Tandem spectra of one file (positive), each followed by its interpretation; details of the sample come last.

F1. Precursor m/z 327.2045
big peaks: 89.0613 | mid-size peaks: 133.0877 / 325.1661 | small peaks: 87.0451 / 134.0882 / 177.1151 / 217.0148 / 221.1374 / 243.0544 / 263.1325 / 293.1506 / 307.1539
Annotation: Likely heptaethylene glycol, OCCOCCOCCOCCOCCOCCOCCO (C14H30O8, [M+H]+). A better scan would help confirm this. Elutes at 157 s.
Structure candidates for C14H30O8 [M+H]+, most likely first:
0.83 heptaethylene glycol, OCCOCCOCCOCCOCCOCCOCCO
0.17 other
Peak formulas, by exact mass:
87.0451 C4H7O2+
89.0613 C4H9O2+
133.0877 C6H13O3+
177.1151 C8H17O4+
221.1374 C10H21O5+

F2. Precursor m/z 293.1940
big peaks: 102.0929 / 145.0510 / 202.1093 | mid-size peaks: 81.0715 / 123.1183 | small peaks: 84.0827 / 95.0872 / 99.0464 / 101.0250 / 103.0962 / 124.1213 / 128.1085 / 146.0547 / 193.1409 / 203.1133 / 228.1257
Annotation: By mass alone: 123.1183 C9H15+, 84.0827 C5H10N+, 81.0715 C6H9+. Elutes at 159 s.

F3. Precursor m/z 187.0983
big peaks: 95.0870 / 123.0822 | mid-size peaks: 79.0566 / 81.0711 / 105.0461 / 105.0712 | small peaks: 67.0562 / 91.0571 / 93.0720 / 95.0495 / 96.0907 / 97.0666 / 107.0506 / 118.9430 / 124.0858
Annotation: Likely formula C9H14O4 ([M+H]+, ion C9H15O4+). A better scan would help confirm this. Elutes at 159 s.
Peak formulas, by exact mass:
67.0562 C5H7+
81.0711 C6H9+
93.0720 C7H9+ (loss of C2H6O4)
95.0495 C6H7O+ (loss of C3H8O3)
95.0870 C7H11+ (loss of C2H4O4)
97.0666 C6H9O+ (loss of C3H6O3)
105.0712 C8H9+ (loss of CH6O4)
123.0822 C8H11O+ (loss of CH2O2 + H2O)

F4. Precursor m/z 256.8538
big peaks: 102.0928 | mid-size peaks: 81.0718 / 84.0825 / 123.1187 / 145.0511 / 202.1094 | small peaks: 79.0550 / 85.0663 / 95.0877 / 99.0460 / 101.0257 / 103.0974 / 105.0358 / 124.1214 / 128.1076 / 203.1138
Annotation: Unassigned. Elutes at 165 s.

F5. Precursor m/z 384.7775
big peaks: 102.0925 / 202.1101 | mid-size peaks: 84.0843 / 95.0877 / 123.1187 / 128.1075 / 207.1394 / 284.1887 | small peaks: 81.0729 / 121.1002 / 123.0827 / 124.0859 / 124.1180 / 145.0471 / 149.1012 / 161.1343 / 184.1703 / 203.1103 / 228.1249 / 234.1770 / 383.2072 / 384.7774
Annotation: By mass alone: 123.1187 C9H15+, 123.0827 C8H11O+, 95.0877 C7H11+. Elutes at 166 s.

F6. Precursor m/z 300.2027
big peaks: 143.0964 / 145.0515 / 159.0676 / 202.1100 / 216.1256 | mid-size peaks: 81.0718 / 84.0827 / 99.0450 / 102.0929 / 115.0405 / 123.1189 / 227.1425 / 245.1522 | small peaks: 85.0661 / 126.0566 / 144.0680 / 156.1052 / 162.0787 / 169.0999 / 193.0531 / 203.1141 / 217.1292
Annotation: By mass alone: 123.1189 C9H15+, 84.0827 C5H10N+, 81.0718 C6H9+. Often a marker: 84.0827 (lysine or pipecolate immonium); isomers are possible. Elutes at 172 s.

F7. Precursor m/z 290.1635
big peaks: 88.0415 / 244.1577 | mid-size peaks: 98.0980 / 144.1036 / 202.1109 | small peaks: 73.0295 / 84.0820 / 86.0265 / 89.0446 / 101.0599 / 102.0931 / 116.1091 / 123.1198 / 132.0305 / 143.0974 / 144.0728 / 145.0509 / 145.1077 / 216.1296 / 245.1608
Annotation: Likely formula C13H23NO6 ([M+H]+, ion C13H24NO6+). Likely class: Carboxylic acids and derivatives. A better scan would help confirm this. Elutes at 172 s.
Peak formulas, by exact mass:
73.0295 C3H5O2+
84.0820 C5H10N+
88.0415 C3H6NO2+
98.0980 C6H12N+
101.0599 C5H9O2+
116.1091 C6H14NO+
132.0305 C4H6NO4+
144.1036 C7H14NO2+
145.0509 C6H9O4+
244.1577 C12H22NO4+ (loss of CH2O2)

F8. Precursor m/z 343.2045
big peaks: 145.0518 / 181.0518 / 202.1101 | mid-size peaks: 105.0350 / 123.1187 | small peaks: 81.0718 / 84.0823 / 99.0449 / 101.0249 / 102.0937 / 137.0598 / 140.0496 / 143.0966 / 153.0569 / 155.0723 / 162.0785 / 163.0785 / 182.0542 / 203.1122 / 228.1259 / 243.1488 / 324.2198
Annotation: By mass alone: 123.1187 C9H15+, 102.0937 C5H12NO+, 84.0823 C5H10N+, 81.0718 C6H9+. Elutes at 174 s.

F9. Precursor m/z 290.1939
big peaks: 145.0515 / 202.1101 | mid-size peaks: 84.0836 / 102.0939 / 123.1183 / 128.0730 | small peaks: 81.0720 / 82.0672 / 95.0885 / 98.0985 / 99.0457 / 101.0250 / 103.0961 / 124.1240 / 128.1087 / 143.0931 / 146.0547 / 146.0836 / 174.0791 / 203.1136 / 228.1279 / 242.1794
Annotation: By mass alone: 128.0730 C6H10NO2+, 123.1183 C9H15+, 82.0672 C5H8N+, 81.0720 C6H9+. Elutes at 175 s.

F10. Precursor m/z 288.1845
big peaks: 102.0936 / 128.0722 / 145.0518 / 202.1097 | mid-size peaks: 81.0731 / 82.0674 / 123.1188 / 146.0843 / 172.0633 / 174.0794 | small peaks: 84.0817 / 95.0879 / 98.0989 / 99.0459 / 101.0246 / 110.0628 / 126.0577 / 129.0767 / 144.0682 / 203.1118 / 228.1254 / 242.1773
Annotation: Reads as metal adduct ion. Elutes at 176 s.

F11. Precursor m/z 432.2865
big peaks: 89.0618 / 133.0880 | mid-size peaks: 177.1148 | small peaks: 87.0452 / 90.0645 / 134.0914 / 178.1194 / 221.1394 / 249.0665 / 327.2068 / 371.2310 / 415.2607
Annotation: Likely Nonaethylene glycol, OCCOCCOCCOCCOCCOCCOCCOCCOCCO (C18H38O10, [M+NH4]+). Elutes at 178 s.
Structure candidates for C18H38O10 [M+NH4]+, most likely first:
0.87 Nonaethylene glycol, OCCOCCOCCOCCOCCOCCOCCOCCOCCO
0.13 other
Peak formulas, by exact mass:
87.0452 C4H7O2+
89.0618 C4H9O2+
133.0880 C6H13O3+
177.1148 C8H17O4+
221.1394 C10H21O5+

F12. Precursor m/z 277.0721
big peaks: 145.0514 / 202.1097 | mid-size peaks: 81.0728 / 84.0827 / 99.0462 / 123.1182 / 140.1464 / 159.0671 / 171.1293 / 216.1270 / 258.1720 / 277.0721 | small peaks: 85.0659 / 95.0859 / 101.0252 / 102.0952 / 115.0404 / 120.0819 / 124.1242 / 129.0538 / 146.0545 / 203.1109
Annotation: By mass alone: 123.1182 C9H15+, 99.0462 C5H7O2+, 84.0827 C5H10N+. Often a marker: 84.0827 (lysine or pipecolate immonium); isomers are possible. Elutes at 181 s.

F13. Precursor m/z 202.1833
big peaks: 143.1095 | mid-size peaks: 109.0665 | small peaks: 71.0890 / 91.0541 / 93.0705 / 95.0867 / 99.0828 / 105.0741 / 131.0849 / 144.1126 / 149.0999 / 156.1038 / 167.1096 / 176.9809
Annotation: Losses from the precursor: C3H9N to 143.1095. By mass alone: 99.0828 C6H11O+. Elutes at 182 s.

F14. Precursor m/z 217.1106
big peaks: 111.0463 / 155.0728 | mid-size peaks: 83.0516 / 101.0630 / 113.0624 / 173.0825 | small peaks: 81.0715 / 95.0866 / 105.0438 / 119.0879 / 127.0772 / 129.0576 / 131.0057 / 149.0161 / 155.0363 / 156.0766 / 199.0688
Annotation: By mass alone: 111.0463 C6H7O2+, 95.0866 C7H11+, 81.0715 C6H9+. Elutes at 183 s.

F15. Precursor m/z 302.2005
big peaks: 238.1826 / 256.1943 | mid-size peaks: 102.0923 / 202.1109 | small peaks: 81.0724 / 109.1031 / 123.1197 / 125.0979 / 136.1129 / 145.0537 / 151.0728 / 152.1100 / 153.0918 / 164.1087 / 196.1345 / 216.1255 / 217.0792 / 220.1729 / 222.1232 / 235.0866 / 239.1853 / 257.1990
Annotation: Likely formula C15H27NO5 ([M+H]+, ion C15H28NO5+). Likely class: Carboxylic acids and derivatives. Elutes at 184 s.
Peak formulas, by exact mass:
102.0923 C5H12NO+
109.1031 C8H13+
125.0979 C8H13O+
136.1129 C9H14N+
153.0918 C9H13O2+
164.1087 C10H14NO+
196.1345 C11H18NO2+
216.1255 C10H18NO4+ (loss of C5H10O)
220.1729 C14H22NO+ (loss of CH6O4)
238.1826 C14H24NO2+ (loss of CH2O2 + H2O)
256.1943 C14H26NO3+ (loss of CH2O2)

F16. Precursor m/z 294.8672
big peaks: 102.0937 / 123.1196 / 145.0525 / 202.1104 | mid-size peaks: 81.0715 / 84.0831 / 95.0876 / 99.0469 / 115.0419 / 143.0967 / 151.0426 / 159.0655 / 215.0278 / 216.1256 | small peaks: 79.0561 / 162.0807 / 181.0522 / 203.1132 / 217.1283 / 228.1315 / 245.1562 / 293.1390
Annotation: By mass alone: 81.0715 C6H9+, 79.0561 C6H7+. Elutes at 189 s.

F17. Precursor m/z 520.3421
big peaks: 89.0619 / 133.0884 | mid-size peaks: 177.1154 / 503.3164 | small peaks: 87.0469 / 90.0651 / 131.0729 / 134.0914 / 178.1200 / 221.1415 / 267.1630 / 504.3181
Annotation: Ranked ion formulas (unconfirmed): C28H46N3O6+ 0.17. Losses from the precursor: NH3 to 503.3164. By mass alone: 89.0619 C4H9O2+. Often a marker: 89.0619 (polyethylene glycol unit); isomers are possible. Elutes at 192 s.

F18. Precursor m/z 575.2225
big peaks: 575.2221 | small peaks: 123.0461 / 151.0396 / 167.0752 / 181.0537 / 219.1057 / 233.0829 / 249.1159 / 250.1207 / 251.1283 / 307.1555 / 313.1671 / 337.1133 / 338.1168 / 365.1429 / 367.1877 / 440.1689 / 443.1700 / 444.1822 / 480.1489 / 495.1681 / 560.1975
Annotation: Likely formula C31H36O9 ([M+Na]+, ion C31H36NaO9+). A better scan would help confirm this. Elutes at 196 s.
Peak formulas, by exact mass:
123.0461 C7H7O2+
151.0396 C8H7O3+
233.0829 C13H13O4+
249.1159 C14H17O4+
365.1429 C22H21O5+
575.2221 precursor

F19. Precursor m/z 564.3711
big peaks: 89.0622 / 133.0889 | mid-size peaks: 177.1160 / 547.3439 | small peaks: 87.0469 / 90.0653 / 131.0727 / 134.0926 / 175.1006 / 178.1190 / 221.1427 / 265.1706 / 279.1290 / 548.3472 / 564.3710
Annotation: Ion formula probably C28H54NO10+. This spectrum alone may not be enough to confirm it. Elutes at 197 s.
Peak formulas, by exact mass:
131.0727 C6H11O3+
547.3439 C28H51O10+ (loss of NH3)
564.3710 precursor

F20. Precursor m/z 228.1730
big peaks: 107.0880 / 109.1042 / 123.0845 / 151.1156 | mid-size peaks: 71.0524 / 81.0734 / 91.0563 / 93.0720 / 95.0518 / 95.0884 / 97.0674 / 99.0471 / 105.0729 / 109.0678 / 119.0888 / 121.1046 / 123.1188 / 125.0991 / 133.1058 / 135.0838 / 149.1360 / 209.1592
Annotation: By mass alone: 123.1188 C9H15+, 93.0720 C7H9+. Elutes at 205 s.

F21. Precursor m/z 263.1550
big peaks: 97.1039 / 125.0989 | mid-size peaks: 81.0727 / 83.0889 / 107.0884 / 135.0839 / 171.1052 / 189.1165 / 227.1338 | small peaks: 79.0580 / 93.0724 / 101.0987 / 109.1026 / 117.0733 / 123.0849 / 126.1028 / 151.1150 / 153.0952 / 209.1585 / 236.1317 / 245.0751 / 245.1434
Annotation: Losses from the precursor: 2 H2O to 227.1338. By mass alone: 109.1026 C8H13+. Elutes at 206 s.

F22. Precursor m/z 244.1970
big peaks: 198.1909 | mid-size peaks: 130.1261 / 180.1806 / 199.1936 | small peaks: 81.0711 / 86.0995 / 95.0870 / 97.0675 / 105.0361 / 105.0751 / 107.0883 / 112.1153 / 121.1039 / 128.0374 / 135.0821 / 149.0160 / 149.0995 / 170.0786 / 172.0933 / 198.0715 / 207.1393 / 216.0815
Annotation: Losses from the precursor: CH2O2 to 198.1909, CH2O2 + H2O to 180.1806. Elutes at 209 s.

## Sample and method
Species: Homo sapiens
Acquired on: maXis
Preparation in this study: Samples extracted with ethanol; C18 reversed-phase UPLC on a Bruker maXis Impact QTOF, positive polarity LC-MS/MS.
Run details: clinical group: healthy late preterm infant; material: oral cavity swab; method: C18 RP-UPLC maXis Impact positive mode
